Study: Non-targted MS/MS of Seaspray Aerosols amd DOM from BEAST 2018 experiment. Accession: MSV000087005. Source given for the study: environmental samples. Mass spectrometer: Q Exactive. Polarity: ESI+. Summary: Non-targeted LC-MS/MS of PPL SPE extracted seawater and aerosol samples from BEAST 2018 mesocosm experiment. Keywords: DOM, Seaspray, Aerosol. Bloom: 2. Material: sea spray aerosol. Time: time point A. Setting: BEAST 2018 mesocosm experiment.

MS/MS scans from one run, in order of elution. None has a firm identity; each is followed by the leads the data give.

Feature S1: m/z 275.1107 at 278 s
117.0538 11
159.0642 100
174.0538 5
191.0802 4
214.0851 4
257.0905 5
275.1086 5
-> Best ion formula, uncertain: C12H19O7+. Estimated probability 0.70.
Structure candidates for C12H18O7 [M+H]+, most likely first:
  2,3-diacetyloxypropyl 4-oxopentanoate, CC(=O)CCC(=O)OCC(COC(C)=O)OC(C)=O 17%
  CC(=O)CCC(=O)OC(COC(C)=O)COC(C)=O (in silico) 9%
  not listed 74%
Peak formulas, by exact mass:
  275.1086: C12H19O7+ (precursor)
  159.0642: C7H11O4+
  117.0538: C5H9O3+

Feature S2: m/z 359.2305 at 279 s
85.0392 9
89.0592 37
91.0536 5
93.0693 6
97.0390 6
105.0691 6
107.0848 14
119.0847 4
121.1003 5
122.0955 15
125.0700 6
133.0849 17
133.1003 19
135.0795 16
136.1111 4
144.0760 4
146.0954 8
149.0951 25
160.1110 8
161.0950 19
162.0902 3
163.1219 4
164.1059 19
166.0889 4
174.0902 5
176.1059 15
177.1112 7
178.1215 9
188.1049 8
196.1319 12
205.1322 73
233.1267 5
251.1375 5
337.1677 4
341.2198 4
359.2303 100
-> Best ion formula, uncertain: C21H31N2O3+. Estimated probability 0.68.
Peak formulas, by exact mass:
  359.2303: C21H31N2O3+ (precursor)
  341.2198: C21H29N2O2+
  251.1375: C13H19N2O3+
  233.1267: C13H17N2O2+
  205.1322: C12H17N2O+
  196.1319: C11H18NO2+
  188.1049: C12H14NO+
  178.1215: C11H16NO+
  176.1059: C11H14NO+
  174.0902: C11H12NO+
  164.1059: C10H14NO+
  163.1219: C10H15N2+
  162.0902: C10H12NO+
  161.0950: C11H13O+
  160.1110: C11H14N+
  149.0951: C10H13O+
  146.0954: C10H12N+
  136.1111: C9H14N+
  135.0795: C9H11O+
  133.1003: C10H13+
  125.0700: C6H9N2O+
  122.0955: C8H12N+
  121.1003: C9H13+
  119.0847: C9H11+
  107.0848: C8H11+
  105.0691: C8H9+
  97.0390: C4H5N2O+
  93.0693: C7H9+
  91.0536: C7H7+
  85.0392: C3H5N2O+

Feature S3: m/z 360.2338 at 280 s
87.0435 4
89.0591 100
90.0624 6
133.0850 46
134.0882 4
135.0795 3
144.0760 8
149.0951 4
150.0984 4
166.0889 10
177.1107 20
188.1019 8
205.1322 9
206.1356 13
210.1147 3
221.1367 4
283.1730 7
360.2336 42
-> Best ion formula, uncertain: C21H31N2O3+. The selected precursor is its M+1 isotope peak. Estimated probability 0.75.

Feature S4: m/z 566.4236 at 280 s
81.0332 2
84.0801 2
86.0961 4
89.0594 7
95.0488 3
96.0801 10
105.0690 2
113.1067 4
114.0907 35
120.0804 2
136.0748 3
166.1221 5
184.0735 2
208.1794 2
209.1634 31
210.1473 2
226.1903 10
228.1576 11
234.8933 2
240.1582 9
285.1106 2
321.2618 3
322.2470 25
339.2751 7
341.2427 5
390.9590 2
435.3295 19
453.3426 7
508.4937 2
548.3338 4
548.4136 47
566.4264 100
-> Tentatively O=C1CCCCCNC(=O)CCCCCNC(=O)CCCCCNC(=O)CCCCCNC(=O)CCCCCN1 (C30H55N5O5, [M+H]+). Estimated probability 0.57.
Structure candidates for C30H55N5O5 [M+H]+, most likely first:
  O=C1CCCCCNC(=O)CCCCCNC(=O)CCCCCNC(=O)CCCCCNC(=O)CCCCCN1 57%
  not listed 43%
Peak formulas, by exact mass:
  566.4264: C30H56N5O5+ (precursor)
  548.4136: C30H54N5O4+
  435.3295: C24H43N4O3+
  322.2470: C18H32N3O2+
  240.1582: C13H22NO3+
  228.1576: C12H22NO3+
  226.1903: C12H24N3O+
  210.1473: C12H20NO2+
  209.1634: C12H21N2O+
  208.1794: C12H22N3+
  166.1221: C10H16NO+
  136.0748: C8H10NO+
  120.0804: C8H10N+
  114.0907: C6H12NO+
  113.1067: C6H13N2+
  105.0690: C8H9+
  96.0801: C6H10N+
  95.0488: C6H7O+
  86.0961: C5H12N+
  84.0801: C5H10N+

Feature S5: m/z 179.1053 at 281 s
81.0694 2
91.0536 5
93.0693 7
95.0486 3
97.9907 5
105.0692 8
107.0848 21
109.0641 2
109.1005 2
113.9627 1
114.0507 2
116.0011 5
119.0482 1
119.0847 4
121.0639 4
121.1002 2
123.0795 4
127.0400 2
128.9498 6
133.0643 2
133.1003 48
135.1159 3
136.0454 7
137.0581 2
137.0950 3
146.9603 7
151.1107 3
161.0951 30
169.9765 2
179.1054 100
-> Likely formula C11H14O2 ([M+H]+, ion C11H15O2+). Estimated probability 0.75.
Structure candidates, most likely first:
  Loliolide, CC1(C)CC(O)CC2(C)OC(=O)C=C12 as [M+H-H2O]+ 19%
  4a,7-dimethyl-6,8a-dihydro-5H-chromen-2-one, CC1=CC2OC(=O)C=CC2(C)CC1 as [M+H]+ 4%
  not listed 77%
Peak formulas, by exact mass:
  179.1054: C11H15O2+ (precursor)
  161.0951: C11H13O+
  151.1107: C10H15O+
  137.0950: C9H13O+
  135.1159: C10H15+
  133.1003: C10H13+
  123.0795: C8H11O+
  121.0639: C8H9O+
  119.0847: C9H11+
  109.1005: C8H13+
  109.0641: C7H9O+
  107.0848: C8H11+
  105.0692: C8H9+
  95.0486: C6H7O+
  93.0693: C7H9+
  91.0536: C7H7+

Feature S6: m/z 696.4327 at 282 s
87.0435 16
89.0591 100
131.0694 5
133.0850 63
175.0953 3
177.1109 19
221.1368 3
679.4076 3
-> [M+NH4]+ of C30H62O16, probably HO-PEG15-OH, OCCOCCOCCOCCOCCOCCOCCOCCOCCOCCOCCOCCOCCOCCOCCO. Class: Organooxygen compounds. Estimated probability 0.89.
Structure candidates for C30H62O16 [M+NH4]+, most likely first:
  HO-PEG15-OH, OCCOCCOCCOCCOCCOCCOCCOCCOCCOCCOCCOCCOCCOCCOCCO 89%
  not listed 11%
Peak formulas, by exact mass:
  177.1109: C8H17O4+ from *CCOCCOCCOCCO
  133.0850: C6H13O3+ from *CCOCCOCCO
  131.0694: C6H11O3+
  89.0591: C4H9O2+ from *CCOCCO
  87.0435: C4H7O2+

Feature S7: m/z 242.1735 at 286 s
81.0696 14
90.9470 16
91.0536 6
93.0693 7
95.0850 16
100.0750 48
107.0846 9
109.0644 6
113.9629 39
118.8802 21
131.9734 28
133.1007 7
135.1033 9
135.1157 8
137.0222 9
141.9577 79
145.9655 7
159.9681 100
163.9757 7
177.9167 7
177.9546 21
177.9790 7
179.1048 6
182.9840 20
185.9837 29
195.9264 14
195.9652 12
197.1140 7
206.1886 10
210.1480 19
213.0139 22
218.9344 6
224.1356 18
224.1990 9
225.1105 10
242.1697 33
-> Best ion formula, uncertain: C13H24NO3+. A better scan would help confirm this. Much of the strong signal is not assigned to this ion.

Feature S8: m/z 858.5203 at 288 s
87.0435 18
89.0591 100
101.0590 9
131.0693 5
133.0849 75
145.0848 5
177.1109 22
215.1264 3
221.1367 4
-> Best ion formula, uncertain: C37H80NO20+. Estimated probability 0.69.
Peak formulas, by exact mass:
  177.1109: C8H17O4+
  145.0848: C7H13O3+
  133.0849: C6H13O3+
  131.0693: C6H11O3+
  101.0590: C5H9O2+
  89.0591: C4H9O2+
  87.0435: C4H7O2+

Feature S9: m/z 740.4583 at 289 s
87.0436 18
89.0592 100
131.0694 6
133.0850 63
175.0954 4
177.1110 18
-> [M+NH4]+ of C32H66O17, probably HO-PEG16-OH, OCCOCCOCCOCCOCCOCCOCCOCCOCCOCCOCCOCCOCCOCCOCCOCCO. Class: Organooxygen compounds. Estimated probability 0.84.
Structure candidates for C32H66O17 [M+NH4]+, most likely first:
  HO-PEG16-OH, OCCOCCOCCOCCOCCOCCOCCOCCOCCOCCOCCOCCOCCOCCOCCOCCO 84%
  not listed 16%
Peak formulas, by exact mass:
  177.1110: C8H17O4+ from *CCOCCOCCOCCO
  133.0850: C6H13O3+ from *CCOCCOCCO
  131.0694: C6H11O3+
  89.0592: C4H9O2+ from *CCOCCO
  87.0436: C4H7O2+

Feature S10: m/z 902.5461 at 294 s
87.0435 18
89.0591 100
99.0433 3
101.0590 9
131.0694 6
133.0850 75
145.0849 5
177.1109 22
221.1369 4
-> Best ion formula, uncertain: C39H84NO21+. Estimated probability 0.61.
Peak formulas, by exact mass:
  177.1109: C8H17O4+
  145.0849: C7H13O3+
  133.0850: C6H13O3+
  131.0694: C6H11O3+
  101.0590: C5H9O2+
  89.0591: C4H9O2+
  87.0435: C4H7O2+

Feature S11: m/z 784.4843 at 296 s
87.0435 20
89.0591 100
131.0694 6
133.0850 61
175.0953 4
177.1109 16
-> [M+NH4]+ of C34H70O18, probably HO-PEG17-OH, OCCOCCOCCOCCOCCOCCOCCOCCOCCOCCOCCOCCOCCOCCOCCOCCOCCO. Class: Organooxygen compounds. Estimated probability 0.87.
Structure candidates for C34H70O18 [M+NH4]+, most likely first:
  HO-PEG17-OH, OCCOCCOCCOCCOCCOCCOCCOCCOCCOCCOCCOCCOCCOCCOCCOCCOCCO 87%
  not listed 13%
Peak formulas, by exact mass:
  177.1109: C8H17O4+ from *CCOCCOCCOCCO
  133.0850: C6H13O3+ from *CCOCCOCCO
  131.0694: C6H11O3+
  89.0591: C4H9O2+ from *CCOCCO
  87.0435: C4H7O2+

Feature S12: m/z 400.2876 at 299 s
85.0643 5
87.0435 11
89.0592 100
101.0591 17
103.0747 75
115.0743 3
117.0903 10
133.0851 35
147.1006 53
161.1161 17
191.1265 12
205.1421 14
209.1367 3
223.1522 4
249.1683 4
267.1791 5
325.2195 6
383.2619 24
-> Likely formula C18H38O8 ([M+NH4]+, ion C18H42NO8+). Class: Organooxygen compounds. Estimated probability 0.85.
Peak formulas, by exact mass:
  383.2619: C18H39O8+
  325.2195: C15H33O7+
  267.1791: C12H27O6+
  223.1522: C10H23O5+
  205.1421: C10H21O4+
  191.1265: C9H19O4+
  161.1161: C8H17O3+
  147.1006: C7H15O3+
  133.0851: C6H13O3+
  117.0903: C6H13O2+
  103.0747: C5H11O2+
  101.0591: C5H9O2+
  89.0592: C4H9O2+
  87.0435: C4H7O2+
  85.0643: C5H9O+

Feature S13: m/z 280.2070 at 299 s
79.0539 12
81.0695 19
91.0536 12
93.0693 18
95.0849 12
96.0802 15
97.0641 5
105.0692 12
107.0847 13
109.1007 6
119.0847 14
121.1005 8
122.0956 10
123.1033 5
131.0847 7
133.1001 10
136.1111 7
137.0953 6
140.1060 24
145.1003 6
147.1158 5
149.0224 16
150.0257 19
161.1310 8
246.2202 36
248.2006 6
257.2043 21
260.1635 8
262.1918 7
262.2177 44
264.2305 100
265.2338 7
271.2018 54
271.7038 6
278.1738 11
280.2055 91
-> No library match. Formula: undetermined. Mass differences fit H2S to 246.2202. Low-mass fragments fit 161.1310 C12H17+, 145.1003 C11H13+, 136.1111 C9H14N+, 133.1001 C10H13+, 131.0847 C10H11+, 122.0956 C8H12N+, 121.1005 C9H13+, 119.0847 C9H11+, 109.1007 C8H13+, 107.0847 C8H11+, 105.0692 C8H9+, 96.0802 C6H10N+, 95.0849 C7H11+, 93.0693 C7H9+, 91.0536 C7H7+, 81.0695 C6H9+, 79.0539 C6H7+.

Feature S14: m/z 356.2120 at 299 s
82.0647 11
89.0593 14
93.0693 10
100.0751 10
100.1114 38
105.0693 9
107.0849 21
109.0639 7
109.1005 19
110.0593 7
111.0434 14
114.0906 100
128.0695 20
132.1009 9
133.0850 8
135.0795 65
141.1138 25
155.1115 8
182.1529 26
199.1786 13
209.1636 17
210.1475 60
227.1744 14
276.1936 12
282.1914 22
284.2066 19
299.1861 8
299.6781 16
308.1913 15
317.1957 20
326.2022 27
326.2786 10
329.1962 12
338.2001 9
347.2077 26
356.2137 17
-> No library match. Formula: undetermined. Mass differences fit CH2O to 326.2022. Low-mass fragments fit 135.0795 C9H11O+, 133.0850 C6H13O3+, 132.1009 C6H14NO2+, 128.0695 C6H10NO2+, 114.0906 C6H12NO+, 111.0434 C6H7O2+, 110.0593 C6H8NO+, 109.1005 C8H13+, 109.0639 C7H9O+, 107.0849 C8H11+, 105.0693 C8H9+, 100.1114 C6H14N+, 100.0751 C5H10NO+, 93.0693 C7H9+, 89.0593 C4H9O2+, 82.0647 C5H8N+.

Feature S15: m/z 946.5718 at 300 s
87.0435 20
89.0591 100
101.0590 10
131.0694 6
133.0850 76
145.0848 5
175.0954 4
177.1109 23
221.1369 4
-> Likely formula C41H84O22 ([M+NH4]+, ion C41H88NO22+). Estimated probability 0.74.
Peak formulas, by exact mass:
  177.1109: C8H17O4+
  145.0848: C7H13O3+
  133.0850: C6H13O3+
  131.0694: C6H11O3+
  101.0590: C5H9O2+
  89.0591: C4H9O2+
  87.0435: C4H7O2+
